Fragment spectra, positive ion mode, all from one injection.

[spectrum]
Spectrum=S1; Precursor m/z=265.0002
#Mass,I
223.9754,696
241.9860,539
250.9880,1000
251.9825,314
Likely inorganic or metal-containing ion. (p = 0.80). tR 1831 s. CE 20.

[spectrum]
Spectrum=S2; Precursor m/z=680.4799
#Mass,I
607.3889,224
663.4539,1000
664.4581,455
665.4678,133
[M+NH4]+ of C42H63O4P; best candidate, uncertain: Tris(2,4-di-tert-butylphenyl)phosphate, CC(C)(C)c1ccc(OP(=O)(Oc2ccc(C(C)(C)C)cc2C(C)(C)C)Oc2ccc(C(C)(C)C)cc2C(C)(C)C)c(C(C)(C)C)c1. (p = 0.51). tR 1834 s. CE 20.
Annotated peaks: 607.3889 C38H56O4P+ (loss of C4H11N); 663.4539 C42H64O4P+ (loss of NH3)
Possible structures for C42H63O4P [M+NH4]+ (probability): Tris(2,4-di-tert-butylphenyl)phosphate, CC(C)(C)c1ccc(OP(=O)(Oc2ccc(C(C)(C)C)cc2C(C)(C)C)Oc2ccc(C(C)(C)C)cc2C(C)(C)C)c(C(C)(C)C)c1 0.51; none of these 0.49

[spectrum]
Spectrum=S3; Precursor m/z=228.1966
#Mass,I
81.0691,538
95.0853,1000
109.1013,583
The ion is C13H26NO2+. (p = 1.00). tR 1834 s. CE 20.
Annotated peaks: 81.0691 C6H9+; 95.0853 C7H11+; 109.1013 C8H13+

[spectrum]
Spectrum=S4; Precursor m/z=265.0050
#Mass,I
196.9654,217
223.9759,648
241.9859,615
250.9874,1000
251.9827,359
Likely inorganic or metal-containing ion. (p = 0.80). tR 1836 s. CE 20.

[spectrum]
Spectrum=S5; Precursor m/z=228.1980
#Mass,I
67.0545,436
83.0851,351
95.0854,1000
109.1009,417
The ion is C13H26NO2+. This scan alone may not settle the call. (p = 0.98). tR 1857 s. CE 20.
Annotated peaks: 67.0545 C5H7+; 83.0851 C6H11+; 95.0854 C7H11+; 109.1009 C8H13+

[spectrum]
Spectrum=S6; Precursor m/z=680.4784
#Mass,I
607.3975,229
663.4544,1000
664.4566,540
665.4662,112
[M+NH4]+ of C42H63O4P; a weak lead is Tris(2,4-di-tert-butylphenyl)phosphate, CC(C)(C)c1ccc(OP(=O)(Oc2ccc(C(C)(C)C)cc2C(C)(C)C)Oc2ccc(C(C)(C)C)cc2C(C)(C)C)c(C(C)(C)C)c1 or something close to it. The call may need more than this one scan. (p = 0.51). tR 1865 s. CE 20.
Annotated peaks: 607.3975 C38H56O4P+ (loss of C4H11N); 663.4544 C42H64O4P+ (loss of NH3)
Possible structures for C42H63O4P [M+NH4]+ (probability): Tris(2,4-di-tert-butylphenyl)phosphate, CC(C)(C)c1ccc(OP(=O)(Oc2ccc(C(C)(C)C)cc2C(C)(C)C)Oc2ccc(C(C)(C)C)cc2C(C)(C)C)c(C(C)(C)C)c1 0.34; none of these 0.66

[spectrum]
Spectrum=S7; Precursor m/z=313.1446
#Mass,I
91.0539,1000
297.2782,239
[M+H]+ of C19H20O4; probably Benzyl butyl phthalate, CCCCOC(=O)c1ccccc1C(=O)OCc1ccccc1 or a near isomer. This scan alone may not settle the call. (p = 0.83). tR 1870 s. CE 20.
Annotated peaks: 91.0539 C7H7+
Possible structures for C19H20O4 [M+H]+ (probability): Benzyl butyl phthalate, CCCCOC(=O)c1ccccc1C(=O)OCc1ccccc1 0.83; none of these 0.17

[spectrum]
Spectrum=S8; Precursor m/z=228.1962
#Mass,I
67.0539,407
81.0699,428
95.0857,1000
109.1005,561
The ion is C13H26NO2+. This scan alone may not settle the call. (p = 0.98). tR 1883 s. CE 20.
Annotated peaks: 67.0539 C5H7+; 81.0699 C6H9+; 95.0857 C7H11+; 109.1005 C8H13+

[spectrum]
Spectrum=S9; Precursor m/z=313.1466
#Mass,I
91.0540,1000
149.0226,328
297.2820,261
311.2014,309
[M+H]+ of C19H20O4; a weak lead is Benzyl butyl phthalate, CCCCOC(=O)c1ccccc1C(=O)OCc1ccccc1 or something close to it. (p = 0.57). tR 1884 s. CE 20.
Annotated peaks: 91.0540 C7H7+; 149.0226 C8H5O3+
Possible structures for C19H20O4 [M+H]+ (probability): Benzyl butyl phthalate, CCCCOC(=O)c1ccccc1C(=O)OCc1ccccc1 0.57; none of these 0.43

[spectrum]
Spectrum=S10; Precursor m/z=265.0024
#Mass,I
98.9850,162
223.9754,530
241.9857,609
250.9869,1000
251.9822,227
Likely inorganic or metal-containing ion. (p = 0.80). tR 1890 s. CE 20.

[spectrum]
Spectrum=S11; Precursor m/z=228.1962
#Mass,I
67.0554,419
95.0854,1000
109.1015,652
The ion is C13H26NO2+. This scan alone may not settle the call. (p = 0.98). tR 1892 s. CE 20.
Annotated peaks: 67.0554 C5H7+; 95.0854 C7H11+; 109.1015 C8H13+

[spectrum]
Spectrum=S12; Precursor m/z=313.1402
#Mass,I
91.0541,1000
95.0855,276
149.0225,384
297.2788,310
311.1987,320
[M+H]+ of C19H20O4; probably Benzyl butyl phthalate, CCCCOC(=O)c1ccccc1C(=O)OCc1ccccc1 or a near isomer. This scan alone may not settle the call. (p = 0.78). tR 1902 s. CE 20.
Annotated peaks: 91.0541 C7H7+; 95.0855 C7H11+; 149.0225 C8H5O3+
Possible structures for C19H20O4 [M+H]+ (probability): Benzyl butyl phthalate, CCCCOC(=O)c1ccccc1C(=O)OCc1ccccc1 0.78; none of these 0.22

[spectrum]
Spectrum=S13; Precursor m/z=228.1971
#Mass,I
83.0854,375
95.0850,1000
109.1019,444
The ion is C13H26NO2+. (p = 1.00). tR 1903 s. CE 20.
Annotated peaks: 83.0854 C6H11+; 95.0850 C7H11+; 109.1019 C8H13+

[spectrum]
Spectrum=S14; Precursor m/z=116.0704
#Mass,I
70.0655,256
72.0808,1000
[M+H]+ of C5H9NO2; best candidate, uncertain: Proline, O=C(O)C1CCCN1. This scan alone may not settle the call. (p = 0.61). tR 1906 s. CE 20.
Annotated peaks: 70.0655 C4H8N+ (loss of CH2O2); 72.0808 C4H10N+ (loss of CO2)
Possible structures for C5H9NO2 [M+H]+ (probability): Proline, O=C(O)C1CCCN1 0.61; Allylglycine, C=CCC(N)C(=O)O 0.04; none of these 0.35

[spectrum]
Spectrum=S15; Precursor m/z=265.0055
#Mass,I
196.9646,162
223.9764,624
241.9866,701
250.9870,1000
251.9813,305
Likely inorganic or metal-containing ion. (p = 0.80). tR 1909 s. CE 20.

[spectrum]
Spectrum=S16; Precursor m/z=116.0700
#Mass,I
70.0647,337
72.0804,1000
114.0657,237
Ion C5H10NO2+, likely [M+H]+ of C5H9NO2; structure open. (p = 0.83). tR 1912 s. CE 20.
Annotated peaks: 70.0647 C4H8N+ (loss of CH2O2); 72.0804 C4H10N+ (loss of CO2)
Possible structures for C5H9NO2 [M+H]+ (probability): cyclopropyl(methyl)carbamic acid, CN(C(=O)O)C1CC1 0.05; 4,4-dimethyl-1,3-oxazolidin-2-one, CC1(C)COC(=O)N1 0.05; butylidenecarbamic acid, CCCC=NC(=O)O 0.03; none of these 0.87

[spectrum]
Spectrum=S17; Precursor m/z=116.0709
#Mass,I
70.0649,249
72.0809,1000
Ion C5H10NO2+, likely [M+H]+ of C5H9NO2; structure open. This scan alone may not settle the call. (p = 0.89). tR 1927 s. CE 20.
Annotated peaks: 70.0649 C4H8N+ (loss of CH2O2); 72.0809 C4H10N+ (loss of CO2)
Possible structures for C5H9NO2 [M+H]+ (probability): Proline, O=C(O)C1CCCN1 0.26; 3,5-dimethyl-1,3-oxazolidin-2-one, CC1CN(C)C(=O)O1 0.05; none of these 0.69

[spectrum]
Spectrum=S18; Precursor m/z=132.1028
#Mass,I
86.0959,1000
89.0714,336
Ion C6H14NO2+, likely [M+H]+ of C6H13NO2; structure open. (p = 0.99). tR 1935 s. CE 20.
Annotated peaks: 86.0959 C5H12N+ (loss of CH2O2)
Possible structures for C6H13NO2 [M+H]+ (probability): Leucine, CC(C)CC(N)C(=O)O 0.14; Isoleucine, CCC(C)C(N)C(=O)O 0.08; none of these 0.78

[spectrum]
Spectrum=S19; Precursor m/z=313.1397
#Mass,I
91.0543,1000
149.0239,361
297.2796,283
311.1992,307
[M+H]+ of C19H20O4; probably Benzyl butyl phthalate, CCCCOC(=O)c1ccccc1C(=O)OCc1ccccc1 or a near isomer. This scan alone may not settle the call. (p = 0.74). tR 1935 s. CE 20.
Annotated peaks: 91.0543 C7H7+; 149.0239 C8H5O3+
Possible structures for C19H20O4 [M+H]+ (probability): Benzyl butyl phthalate, CCCCOC(=O)c1ccccc1C(=O)OCc1ccccc1 0.74; none of these 0.26

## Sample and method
Species: Homo sapiens
Acquired on: Bruker Impact II QqTOF
Study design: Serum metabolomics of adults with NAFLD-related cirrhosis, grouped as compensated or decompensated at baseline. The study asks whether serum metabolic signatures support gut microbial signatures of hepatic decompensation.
Run details: clinical group: compensated NAFLD-related cirrhosis; material: serum; method: HILIC; SeQuant ZIC-pHILIC Column; Bruker Impact II QqTOF; chromatography: HILIC; SeQuant ZIC-pHILIC Column
Project: Cirrhosis-related metabolomics study
